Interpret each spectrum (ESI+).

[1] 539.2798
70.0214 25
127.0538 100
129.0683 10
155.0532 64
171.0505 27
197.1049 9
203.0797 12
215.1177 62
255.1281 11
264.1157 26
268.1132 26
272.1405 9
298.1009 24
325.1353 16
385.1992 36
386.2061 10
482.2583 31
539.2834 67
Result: Small ions: 127.0538 C10H7+. No formula scored well. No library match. Elutes at 63 s.

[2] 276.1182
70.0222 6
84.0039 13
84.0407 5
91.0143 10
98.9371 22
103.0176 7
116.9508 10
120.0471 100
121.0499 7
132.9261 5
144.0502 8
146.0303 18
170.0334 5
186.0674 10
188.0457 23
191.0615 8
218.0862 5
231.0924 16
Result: Tentative formulas, best first: C14H18N3OS+ (score 0.09, explains 25%). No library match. Elutes at 68 s.

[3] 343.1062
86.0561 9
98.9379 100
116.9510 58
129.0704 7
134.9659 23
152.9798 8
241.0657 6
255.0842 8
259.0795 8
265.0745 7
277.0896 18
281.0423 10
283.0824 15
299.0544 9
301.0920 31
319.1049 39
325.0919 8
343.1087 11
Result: Small ions: 129.0704 C10H9+. No formula scored well. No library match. Elutes at 113 s.

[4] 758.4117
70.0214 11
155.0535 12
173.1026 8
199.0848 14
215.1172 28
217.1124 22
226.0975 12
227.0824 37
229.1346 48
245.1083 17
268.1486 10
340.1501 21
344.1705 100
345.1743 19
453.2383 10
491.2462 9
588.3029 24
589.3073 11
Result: Small ions: 173.1026 C6H13N4O2+. No formula scored well. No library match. Elutes at 189 s.

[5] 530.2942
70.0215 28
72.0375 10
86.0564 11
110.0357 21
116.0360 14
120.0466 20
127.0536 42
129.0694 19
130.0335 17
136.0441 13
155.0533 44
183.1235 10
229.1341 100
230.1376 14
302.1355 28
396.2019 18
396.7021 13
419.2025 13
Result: Small ions: 129.0694 C10H9+, 127.0536 C10H7+. No formula scored well. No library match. Elutes at 192 s.

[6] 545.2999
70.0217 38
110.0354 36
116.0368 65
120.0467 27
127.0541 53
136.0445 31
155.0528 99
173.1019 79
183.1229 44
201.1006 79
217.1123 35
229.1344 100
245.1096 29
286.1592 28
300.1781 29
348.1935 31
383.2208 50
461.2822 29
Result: Small ions: 127.0541 C10H7+. No formula scored well. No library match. Elutes at 213 s.

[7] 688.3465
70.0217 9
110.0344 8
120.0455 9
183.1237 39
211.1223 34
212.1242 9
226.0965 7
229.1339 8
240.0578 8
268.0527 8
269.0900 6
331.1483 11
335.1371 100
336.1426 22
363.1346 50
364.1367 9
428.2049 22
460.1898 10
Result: Small ions: 110.0344 C4H4N3O+. No formula scored well. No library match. Elutes at 248 s.

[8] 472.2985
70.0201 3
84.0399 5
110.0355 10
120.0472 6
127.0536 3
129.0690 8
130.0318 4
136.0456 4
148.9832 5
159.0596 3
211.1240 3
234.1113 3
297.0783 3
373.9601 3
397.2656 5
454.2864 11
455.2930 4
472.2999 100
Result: Neutral losses: H2O to 454.2864, C2H5NO2 to 397.2656. Small ions: 127.0536 C10H7+. No formula scored well. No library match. Elutes at 251 s.

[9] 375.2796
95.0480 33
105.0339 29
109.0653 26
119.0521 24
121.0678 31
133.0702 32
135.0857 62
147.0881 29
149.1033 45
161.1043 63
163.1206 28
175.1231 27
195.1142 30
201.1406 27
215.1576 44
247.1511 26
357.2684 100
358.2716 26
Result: Neutral losses: H2O to 357.2684. Small ions: 109.0653 C7H9O+. No formula scored well. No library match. Elutes at 275 s.

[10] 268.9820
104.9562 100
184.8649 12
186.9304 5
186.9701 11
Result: Reads as inorganic or metal-containing ion. Elutes at 437 s.

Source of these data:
MS platform: impact HD
Run details: run type: medium control; time: 96 h; medium: BHI; material: bacterial culture extract
Project: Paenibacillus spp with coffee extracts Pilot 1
Keywords: Paenibacillus, Coffee
Repository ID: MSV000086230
